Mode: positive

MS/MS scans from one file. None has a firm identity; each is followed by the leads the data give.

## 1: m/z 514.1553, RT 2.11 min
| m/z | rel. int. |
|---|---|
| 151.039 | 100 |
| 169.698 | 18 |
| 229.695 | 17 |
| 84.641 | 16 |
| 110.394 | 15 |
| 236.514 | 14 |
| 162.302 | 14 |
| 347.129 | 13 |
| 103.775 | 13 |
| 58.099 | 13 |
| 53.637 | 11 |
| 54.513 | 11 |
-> The ion is C22H28NO13+. A better scan would help confirm this. Much of the strong signal is not assigned to this ion.

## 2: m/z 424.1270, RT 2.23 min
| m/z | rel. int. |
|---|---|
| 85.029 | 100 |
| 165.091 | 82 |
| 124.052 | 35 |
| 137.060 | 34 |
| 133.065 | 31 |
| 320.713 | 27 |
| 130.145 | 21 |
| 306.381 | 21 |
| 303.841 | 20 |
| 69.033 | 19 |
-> Best ion formula, uncertain: C16H26NO10S+. Confidence 0.65.
Structure candidates for C16H22O10S [M+NH4]+, most likely first: C=CCc1ccc(OC2OC(CO)C(O)C(O)C2OS(=O)(=O)O)c(OC)c1 (in silico) 0.11 | none of these 0.89

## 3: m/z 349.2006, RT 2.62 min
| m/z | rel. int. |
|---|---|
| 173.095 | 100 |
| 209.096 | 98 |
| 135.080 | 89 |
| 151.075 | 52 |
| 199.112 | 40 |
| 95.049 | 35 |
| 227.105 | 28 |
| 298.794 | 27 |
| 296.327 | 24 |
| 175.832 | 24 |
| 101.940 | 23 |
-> C20H29O5+; most likely C20H28O5 as [M+H]+. No structure assigned. Confidence 0.84.
